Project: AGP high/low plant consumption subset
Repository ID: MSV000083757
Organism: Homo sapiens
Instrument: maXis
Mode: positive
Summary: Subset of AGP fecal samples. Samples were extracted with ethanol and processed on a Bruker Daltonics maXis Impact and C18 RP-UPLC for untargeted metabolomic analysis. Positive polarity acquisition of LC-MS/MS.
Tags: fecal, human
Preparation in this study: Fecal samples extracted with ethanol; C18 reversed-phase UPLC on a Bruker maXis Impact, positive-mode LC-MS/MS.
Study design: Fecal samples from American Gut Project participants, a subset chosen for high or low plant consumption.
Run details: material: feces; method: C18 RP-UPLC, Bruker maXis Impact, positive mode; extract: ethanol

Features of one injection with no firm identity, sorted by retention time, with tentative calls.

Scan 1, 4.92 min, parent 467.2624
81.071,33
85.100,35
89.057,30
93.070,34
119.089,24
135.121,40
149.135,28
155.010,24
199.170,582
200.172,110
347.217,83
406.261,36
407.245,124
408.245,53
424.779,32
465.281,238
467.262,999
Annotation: Tentative composition C23H40NaO8+. This scan alone may not settle the call.

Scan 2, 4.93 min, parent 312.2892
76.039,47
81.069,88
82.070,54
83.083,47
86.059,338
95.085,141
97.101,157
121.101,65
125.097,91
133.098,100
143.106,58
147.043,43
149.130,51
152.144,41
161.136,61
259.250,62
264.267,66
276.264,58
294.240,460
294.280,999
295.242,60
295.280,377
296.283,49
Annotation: By mass alone: 143.106 C8H15O2+, 97.101 C7H13+, 95.085 C7H11+.

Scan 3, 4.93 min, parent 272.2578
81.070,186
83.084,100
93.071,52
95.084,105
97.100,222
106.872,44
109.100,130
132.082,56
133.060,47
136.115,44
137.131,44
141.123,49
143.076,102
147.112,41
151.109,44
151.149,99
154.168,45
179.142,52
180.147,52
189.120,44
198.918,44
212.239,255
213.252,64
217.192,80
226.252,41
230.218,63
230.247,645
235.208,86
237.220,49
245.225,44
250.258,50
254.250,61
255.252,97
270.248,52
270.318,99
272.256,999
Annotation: Composition C16H34NO2+; not identified further.

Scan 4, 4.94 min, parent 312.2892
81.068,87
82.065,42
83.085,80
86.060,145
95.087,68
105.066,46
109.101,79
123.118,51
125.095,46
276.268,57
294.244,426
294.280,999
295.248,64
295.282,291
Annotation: By mass alone: 109.101 C8H13+, 86.060 C4H8NO+, 83.085 C6H11+.

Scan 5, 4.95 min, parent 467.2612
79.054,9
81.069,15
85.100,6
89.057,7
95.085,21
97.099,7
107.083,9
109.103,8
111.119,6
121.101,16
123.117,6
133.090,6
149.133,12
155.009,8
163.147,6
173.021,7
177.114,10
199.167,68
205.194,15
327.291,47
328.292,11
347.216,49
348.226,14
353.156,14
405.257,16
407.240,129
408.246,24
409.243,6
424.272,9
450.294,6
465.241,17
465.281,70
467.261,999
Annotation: Ion C23H40NaO8+, likely [M+Na]+ of C23H40O8; structure open.

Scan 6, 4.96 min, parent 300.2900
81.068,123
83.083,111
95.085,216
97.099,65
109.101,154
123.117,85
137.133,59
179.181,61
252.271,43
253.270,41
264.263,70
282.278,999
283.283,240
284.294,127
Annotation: Ion C18H38NO2+, likely [M+H]+ of C18H37NO2; structure open.
Fragment ions: 95.085 C7H11+; 109.101 C8H13+; 123.117 C9H15+; 282.278 C18H36NO+ (loss of H2O)

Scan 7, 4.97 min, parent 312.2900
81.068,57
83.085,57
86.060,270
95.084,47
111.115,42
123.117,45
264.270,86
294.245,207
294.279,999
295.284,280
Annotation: Neutral losses: H2O to 294.279. By mass alone: 86.060 C4H8NO+, 83.085 C6H11+.

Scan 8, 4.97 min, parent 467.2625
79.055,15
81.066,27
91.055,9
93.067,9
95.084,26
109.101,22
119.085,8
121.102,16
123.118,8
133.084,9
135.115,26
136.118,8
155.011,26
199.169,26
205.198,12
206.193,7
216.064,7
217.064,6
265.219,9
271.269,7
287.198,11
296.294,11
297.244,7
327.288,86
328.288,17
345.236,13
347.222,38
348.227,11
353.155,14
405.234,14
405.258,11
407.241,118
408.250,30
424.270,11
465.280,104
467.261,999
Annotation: Ion C23H40NaO8+, likely [M+Na]+ of C23H40O8; structure open. This scan alone may not settle the call.
Fragment ions: 79.055 C6H7+; 109.101 C8H13+; 119.085 C9H11+; 121.102 C9H13+; 199.169 C12H23O2+; 287.198 C17H28NaO2+; 327.288 C20H39O3+; 353.155 C16H26NaO7+; 405.258 C22H38NaO5+ (loss of CH2O3); 407.241 C23H35O6+ (loss of H5NaO2); 408.250 C23H36O6+•; 467.261 C23H40NaO8+ precursor

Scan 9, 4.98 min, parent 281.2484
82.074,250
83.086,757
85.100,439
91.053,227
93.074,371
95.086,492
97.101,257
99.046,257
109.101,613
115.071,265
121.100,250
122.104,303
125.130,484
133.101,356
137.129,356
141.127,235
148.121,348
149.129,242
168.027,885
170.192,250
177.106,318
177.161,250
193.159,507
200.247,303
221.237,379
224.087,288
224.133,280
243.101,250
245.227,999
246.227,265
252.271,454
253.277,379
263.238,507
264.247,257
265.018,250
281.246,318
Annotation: Composition C18H33O2+; not identified further. This scan alone may not settle the call. Some main peaks are unassigned, so the spectrum may be mixed.

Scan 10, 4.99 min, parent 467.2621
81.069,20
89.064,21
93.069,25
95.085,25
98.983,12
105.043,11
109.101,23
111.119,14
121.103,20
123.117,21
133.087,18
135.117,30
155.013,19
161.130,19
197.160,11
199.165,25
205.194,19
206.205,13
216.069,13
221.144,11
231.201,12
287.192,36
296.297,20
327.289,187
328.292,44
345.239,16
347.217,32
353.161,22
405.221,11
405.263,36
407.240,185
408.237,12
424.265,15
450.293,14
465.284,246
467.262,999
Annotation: Ion C23H40NaO8+, likely [M+Na]+ of C23H40O8; structure open.
Fragment ions: 81.069 C6H9+; 93.069 C7H9+; 95.085 C7H11+; 109.101 C8H13+; 135.117 C10H15+; 205.194 C15H25+; 327.289 C20H39O3+; 345.239 C20H34NaO3+; 347.217 C19H32NaO4+; 407.240 C21H36NaO6+ (loss of C2H4O2); 467.262 C23H40NaO8+ precursor

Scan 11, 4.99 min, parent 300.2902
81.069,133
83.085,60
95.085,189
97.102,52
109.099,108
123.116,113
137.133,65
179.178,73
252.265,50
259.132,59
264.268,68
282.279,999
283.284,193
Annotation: Composition C18H38NO2+; not identified further.

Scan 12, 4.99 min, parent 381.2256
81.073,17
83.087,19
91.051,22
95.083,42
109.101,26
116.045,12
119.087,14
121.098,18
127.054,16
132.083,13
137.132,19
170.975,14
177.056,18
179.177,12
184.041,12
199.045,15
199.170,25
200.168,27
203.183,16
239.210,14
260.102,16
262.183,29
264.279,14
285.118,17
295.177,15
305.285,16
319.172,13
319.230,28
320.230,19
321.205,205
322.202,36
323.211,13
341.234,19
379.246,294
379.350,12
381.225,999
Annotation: Composition C19H34NaO6+; not identified further. This scan alone may not settle the call.

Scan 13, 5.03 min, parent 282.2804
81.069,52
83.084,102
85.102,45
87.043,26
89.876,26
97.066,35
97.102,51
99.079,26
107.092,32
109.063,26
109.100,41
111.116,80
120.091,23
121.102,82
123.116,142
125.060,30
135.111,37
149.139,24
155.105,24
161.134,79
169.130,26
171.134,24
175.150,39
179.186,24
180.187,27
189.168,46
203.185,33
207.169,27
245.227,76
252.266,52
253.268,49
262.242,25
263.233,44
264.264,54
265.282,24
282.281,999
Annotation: By mass alone: 123.116 C9H15+.

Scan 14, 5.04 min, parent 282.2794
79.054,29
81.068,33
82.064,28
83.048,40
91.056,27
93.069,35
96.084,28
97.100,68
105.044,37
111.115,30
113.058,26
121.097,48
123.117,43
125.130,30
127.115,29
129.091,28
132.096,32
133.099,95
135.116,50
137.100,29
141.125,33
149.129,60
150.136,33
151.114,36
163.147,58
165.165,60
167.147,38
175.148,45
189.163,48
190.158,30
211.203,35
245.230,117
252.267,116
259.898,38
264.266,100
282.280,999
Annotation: Neutral losses: CH2O to 252.267. By mass alone: 82.064 C5H8N+, 79.054 C6H7+.

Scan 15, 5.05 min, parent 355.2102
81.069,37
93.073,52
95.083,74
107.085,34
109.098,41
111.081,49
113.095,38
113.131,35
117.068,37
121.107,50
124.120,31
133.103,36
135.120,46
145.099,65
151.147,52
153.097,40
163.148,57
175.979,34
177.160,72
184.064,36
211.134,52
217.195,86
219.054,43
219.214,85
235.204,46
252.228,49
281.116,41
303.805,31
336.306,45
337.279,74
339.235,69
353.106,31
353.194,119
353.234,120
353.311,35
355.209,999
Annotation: By mass alone: 151.147 C11H19+, 113.131 C8H17+, 107.085 C8H11+, 81.069 C6H9+.
